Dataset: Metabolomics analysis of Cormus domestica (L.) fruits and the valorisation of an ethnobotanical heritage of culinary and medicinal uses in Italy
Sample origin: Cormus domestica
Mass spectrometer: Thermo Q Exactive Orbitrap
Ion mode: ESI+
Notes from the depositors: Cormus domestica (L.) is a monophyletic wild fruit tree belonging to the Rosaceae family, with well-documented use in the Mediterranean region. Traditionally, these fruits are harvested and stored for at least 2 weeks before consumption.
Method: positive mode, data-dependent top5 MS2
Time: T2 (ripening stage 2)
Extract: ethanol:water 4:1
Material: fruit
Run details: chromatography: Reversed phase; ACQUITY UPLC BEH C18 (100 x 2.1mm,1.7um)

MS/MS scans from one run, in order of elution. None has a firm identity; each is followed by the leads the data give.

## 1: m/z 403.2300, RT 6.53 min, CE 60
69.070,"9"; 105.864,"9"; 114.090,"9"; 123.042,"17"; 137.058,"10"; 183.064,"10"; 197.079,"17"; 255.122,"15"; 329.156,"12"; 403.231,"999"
Likely formula C18H36O8 ([M+Na]+, ion C18H36NaO8+).
Peaks: 403.231: precursor; 197.079: C8H14NaO4+; 183.064: C9H11O4+; 137.058: C6H10NaO2+; 123.042: C5H8NaO2+; 69.070: C5H9+

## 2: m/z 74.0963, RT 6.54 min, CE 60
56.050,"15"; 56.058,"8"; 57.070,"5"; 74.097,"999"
The ion is C4H12N+.

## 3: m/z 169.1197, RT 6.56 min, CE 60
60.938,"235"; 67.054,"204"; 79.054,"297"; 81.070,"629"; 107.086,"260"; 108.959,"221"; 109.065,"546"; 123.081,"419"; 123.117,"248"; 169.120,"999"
By mass alone: 123.081 C8H11O+, 109.065 C7H9O+.

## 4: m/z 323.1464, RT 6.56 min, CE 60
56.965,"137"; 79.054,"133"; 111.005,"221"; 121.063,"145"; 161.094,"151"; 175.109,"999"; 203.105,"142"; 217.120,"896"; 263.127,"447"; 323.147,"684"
Likely formula C15H24O6 ([M+Na]+, ion C15H24NaO6+).
Peaks: 323.147: precursor; 263.127: C15H19O4+; 217.120: C12H18NaO2+; 203.105: C11H16NaO2+; 175.109: C10H16NaO+; 161.094: C9H14NaO+; 121.063: C6H10NaO+; 111.005: C3H4NaO3+; 79.054: C6H7+

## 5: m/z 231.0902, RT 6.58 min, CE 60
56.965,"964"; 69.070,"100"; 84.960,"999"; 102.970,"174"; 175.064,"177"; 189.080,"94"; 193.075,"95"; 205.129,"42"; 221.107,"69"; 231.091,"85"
Probably not a sample metabolite as such: calcium adduct ion, CaC9H19O4+.

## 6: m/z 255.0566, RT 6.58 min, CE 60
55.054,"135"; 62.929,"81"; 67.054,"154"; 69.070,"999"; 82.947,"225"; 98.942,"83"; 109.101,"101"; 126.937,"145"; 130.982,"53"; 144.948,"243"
By mass alone: 55.054 C4H7+. Tentative formulas, best first: C16H12ClO+ (score 0.43, explains 41%); C8H16ClN2O3S+ (score 0.12, explains 50%).

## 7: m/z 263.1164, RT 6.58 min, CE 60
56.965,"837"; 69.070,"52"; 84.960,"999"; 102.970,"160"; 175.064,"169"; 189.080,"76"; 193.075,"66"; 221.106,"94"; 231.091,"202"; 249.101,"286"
Probably not a sample metabolite as such: calcium adduct ion, CaC10H23O5+.

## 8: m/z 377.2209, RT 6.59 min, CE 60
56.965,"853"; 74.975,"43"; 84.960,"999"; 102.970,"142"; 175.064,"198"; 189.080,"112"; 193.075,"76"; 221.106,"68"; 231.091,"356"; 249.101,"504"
Probably not a sample metabolite as such: calcium adduct ion, CaC17H37O6+.
